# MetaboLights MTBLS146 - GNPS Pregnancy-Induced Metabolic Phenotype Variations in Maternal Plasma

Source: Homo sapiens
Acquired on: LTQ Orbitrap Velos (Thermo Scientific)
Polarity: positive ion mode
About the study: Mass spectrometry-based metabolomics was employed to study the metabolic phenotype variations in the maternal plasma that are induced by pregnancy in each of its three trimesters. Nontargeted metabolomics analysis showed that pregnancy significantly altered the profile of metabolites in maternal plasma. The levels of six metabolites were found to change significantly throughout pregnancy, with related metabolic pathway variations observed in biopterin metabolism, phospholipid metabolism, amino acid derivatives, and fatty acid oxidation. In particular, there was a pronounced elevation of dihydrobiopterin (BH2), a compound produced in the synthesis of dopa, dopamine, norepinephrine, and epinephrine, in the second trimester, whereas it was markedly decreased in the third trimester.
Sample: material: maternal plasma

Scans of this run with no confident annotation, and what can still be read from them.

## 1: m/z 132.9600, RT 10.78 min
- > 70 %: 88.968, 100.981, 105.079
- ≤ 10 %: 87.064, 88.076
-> Reads as inorganic or metal-containing ion. A better scan would help confirm this.

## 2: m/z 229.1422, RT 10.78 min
- > 70 %: 211.134 [C12H19O3+ loss of H2O]
- 30–70 %: 129.082, 147.067
- 10–30 %: 193.122 [C12H17O2+ loss of 2 H2O], 197.022
- ≤ 10 %: 187.194, 201.218, 212.249
-> Best ion formula, uncertain: C12H21O4+. A better scan would help confirm this.

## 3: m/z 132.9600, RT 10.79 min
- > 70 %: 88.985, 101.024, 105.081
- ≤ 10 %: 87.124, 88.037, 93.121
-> Reads as inorganic or metal-containing ion. A better scan would help confirm this.

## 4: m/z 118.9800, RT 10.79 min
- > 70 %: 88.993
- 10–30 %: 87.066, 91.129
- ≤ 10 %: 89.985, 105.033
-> Reads as inorganic or metal-containing ion. A better scan would help confirm this.

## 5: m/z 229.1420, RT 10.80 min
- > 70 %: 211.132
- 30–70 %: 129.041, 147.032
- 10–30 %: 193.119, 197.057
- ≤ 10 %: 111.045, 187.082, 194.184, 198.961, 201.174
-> Best ion formula, uncertain: C12H21O4+.

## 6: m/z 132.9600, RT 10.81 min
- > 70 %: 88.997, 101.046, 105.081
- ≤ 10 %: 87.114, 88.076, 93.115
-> Reads as inorganic or metal-containing ion. A better scan would help confirm this.

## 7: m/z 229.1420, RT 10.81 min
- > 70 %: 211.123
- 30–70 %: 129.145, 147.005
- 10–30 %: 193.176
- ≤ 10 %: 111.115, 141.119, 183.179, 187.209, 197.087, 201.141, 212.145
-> Best ion formula, uncertain: C12H21O4+. A better scan would help confirm this. Much of the strong signal is not assigned to this ion.

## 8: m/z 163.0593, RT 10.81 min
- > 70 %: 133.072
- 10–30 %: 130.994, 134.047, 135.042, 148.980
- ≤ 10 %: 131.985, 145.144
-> Best ion formula, uncertain: C6H11O5+. A better scan would help confirm this. Much of the strong signal is not assigned to this ion.

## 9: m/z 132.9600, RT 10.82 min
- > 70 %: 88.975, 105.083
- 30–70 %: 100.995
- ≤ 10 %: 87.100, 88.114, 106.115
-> Reads as inorganic or metal-containing ion. A better scan would help confirm this.

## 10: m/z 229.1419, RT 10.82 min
- > 70 %: 211.134 [C12H19O3+ loss of H2O]
- 30–70 %: 129.092 [C7H13O2+], 147.128
- 10–30 %: 197.129
- ≤ 10 %: 111.089, 187.203, 193.128, 201.181, 214.216
-> Best ion formula, uncertain: C12H21O4+. A better scan would help confirm this.

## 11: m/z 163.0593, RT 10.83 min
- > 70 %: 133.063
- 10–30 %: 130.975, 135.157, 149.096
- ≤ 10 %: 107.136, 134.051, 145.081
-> Best ion formula, uncertain: C6H11O5+. A better scan would help confirm this. Much of the strong signal is not assigned to this ion.

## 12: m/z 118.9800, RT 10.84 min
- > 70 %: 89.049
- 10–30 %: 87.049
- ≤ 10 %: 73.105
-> Reads as inorganic or metal-containing ion. A better scan would help confirm this.

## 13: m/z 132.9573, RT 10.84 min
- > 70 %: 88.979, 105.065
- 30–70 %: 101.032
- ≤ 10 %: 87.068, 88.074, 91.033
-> Reads as inorganic or metal-containing ion. A better scan would help confirm this.

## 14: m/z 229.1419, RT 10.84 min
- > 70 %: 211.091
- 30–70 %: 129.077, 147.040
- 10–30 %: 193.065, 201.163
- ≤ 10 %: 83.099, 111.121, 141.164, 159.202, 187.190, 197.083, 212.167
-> Ion formula C12H21O4+; adduct and structure open. A better scan would help confirm this. Much of the strong signal is not assigned to this ion.

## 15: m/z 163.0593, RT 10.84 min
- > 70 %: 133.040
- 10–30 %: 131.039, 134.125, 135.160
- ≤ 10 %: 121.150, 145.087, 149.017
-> Best ion formula, uncertain: C6H11O5+. A better scan would help confirm this. Much of the strong signal is not assigned to this ion.

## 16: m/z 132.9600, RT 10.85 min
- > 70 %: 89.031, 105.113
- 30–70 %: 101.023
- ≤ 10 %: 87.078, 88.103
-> Reads as inorganic or metal-containing ion. A better scan would help confirm this.

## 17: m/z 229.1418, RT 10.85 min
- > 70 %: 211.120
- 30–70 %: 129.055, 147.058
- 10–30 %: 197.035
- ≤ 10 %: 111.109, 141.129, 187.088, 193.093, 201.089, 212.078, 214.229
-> Best ion formula, uncertain: C12H21O4+. A better scan would help confirm this. Much of the strong signal is not assigned to this ion.

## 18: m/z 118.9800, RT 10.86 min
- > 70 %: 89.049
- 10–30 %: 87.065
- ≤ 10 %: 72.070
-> Reads as inorganic or metal-containing ion. A better scan would help confirm this.

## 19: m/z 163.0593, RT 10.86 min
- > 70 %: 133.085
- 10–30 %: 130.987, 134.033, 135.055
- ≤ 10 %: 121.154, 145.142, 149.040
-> Best ion formula, uncertain: C6H11O5+. A better scan would help confirm this. Much of the strong signal is not assigned to this ion.

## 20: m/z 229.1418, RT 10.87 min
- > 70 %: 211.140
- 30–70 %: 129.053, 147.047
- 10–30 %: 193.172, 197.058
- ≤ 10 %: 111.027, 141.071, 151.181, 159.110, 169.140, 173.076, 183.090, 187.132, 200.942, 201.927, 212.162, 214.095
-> Best ion formula, uncertain: C12H21O4+. A better scan would help confirm this. Much of the strong signal is not assigned to this ion.

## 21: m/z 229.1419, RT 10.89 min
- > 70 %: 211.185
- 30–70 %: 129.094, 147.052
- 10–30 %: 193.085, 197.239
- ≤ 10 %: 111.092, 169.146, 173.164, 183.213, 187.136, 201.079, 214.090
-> Best ion formula, uncertain: C12H21O4+. A better scan would help confirm this. Much of the strong signal is not assigned to this ion.

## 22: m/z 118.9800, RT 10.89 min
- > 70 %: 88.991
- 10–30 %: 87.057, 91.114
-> Reads as inorganic or metal-containing ion. A better scan would help confirm this.

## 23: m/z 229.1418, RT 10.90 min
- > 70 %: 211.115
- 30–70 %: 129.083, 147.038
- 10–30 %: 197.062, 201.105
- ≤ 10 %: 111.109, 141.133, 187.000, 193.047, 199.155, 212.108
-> Best ion formula, uncertain: C12H21O4+. A better scan would help confirm this. Much of the strong signal is not assigned to this ion.

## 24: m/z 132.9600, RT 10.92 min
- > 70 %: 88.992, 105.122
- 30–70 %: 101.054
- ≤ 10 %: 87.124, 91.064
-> Reads as inorganic or metal-containing ion. A better scan would help confirm this.

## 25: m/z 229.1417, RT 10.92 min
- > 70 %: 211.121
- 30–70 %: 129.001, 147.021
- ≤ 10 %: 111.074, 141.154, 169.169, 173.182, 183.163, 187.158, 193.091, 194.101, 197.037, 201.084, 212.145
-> Best ion formula, uncertain: C12H21O4+. A better scan would help confirm this. Much of the strong signal is not assigned to this ion.
